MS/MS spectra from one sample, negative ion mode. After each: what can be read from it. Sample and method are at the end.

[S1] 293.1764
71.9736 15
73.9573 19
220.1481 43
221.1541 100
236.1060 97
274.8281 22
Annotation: The ion is C17H25O4-. This scan alone may not settle the call. Eluted at 5.1 min. Collision energy 30.

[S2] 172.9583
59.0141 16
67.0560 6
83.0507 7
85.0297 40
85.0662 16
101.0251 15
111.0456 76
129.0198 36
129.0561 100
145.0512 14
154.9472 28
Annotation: No formula scored well. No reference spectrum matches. The spectrum may be mixed. Eluted at 5.1 min. Collision energy 30.

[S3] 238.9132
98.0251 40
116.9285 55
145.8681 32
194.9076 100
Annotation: Likely inorganic or metal-containing ion. This scan alone may not settle the call. Eluted at 5.1 min. Collision energy 30.

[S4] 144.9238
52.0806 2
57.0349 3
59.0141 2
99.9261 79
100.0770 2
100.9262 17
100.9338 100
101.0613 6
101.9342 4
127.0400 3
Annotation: Likely inorganic or metal-containing ion. Eluted at 5.1 min. Collision energy 30.

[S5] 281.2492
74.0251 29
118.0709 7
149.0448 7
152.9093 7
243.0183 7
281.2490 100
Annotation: Tentative composition C18H33O2-. Eluted at 5.1 min. Collision energy 30.

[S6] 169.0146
96.9599 3
125.0249 100 C6H5O3- (loss of CO2)
125.0975 2
126.0286 3
132.8682 11
134.8657 31
169.0147 67 C7H5O5- precursor
Annotation: Tentatively Gallic acid, O=C(O)c1cc(O)c(O)c(O)c1 (C7H6O5, [M-H]-). Eluted at 5.1 min. Collision energy 30.
Structure candidates for C7H6O5 [M-H]-, most likely first: Gallic acid, O=C(O)c1cc(O)c(O)c(O)c1, p=0.52 | Phloroglucinol carboxylic acid, O=C(O)c1c(O)cc(O)cc1O, p=0.08 | other, p=0.40

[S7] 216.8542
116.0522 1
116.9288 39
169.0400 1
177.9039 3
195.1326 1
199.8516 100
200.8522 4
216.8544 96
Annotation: Likely inorganic or metal-containing ion. Eluted at 5.1 min. Collision energy 30.

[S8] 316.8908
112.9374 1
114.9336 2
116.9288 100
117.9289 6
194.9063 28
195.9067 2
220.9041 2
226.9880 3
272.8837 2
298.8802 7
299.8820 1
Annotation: Likely inorganic or metal-containing ion. Eluted at 5.1 min. Collision energy 30.

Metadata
Mass spectrometer: Thermo Orbitrap Exploris 120
Preparation in this study: Milk culture extracted with methanol and methyl tert-butyl ether, filtered 0.22 um; reversed-phase UHPLC (HSS T3) on Orbitrap, full scan m/z 70-1050, positive and negative ESI; Compound Discoverer.
Strain: isolate GR1
Group: thermophile
Material: sterilized milk culture
Method: negative ion mode
Treatment: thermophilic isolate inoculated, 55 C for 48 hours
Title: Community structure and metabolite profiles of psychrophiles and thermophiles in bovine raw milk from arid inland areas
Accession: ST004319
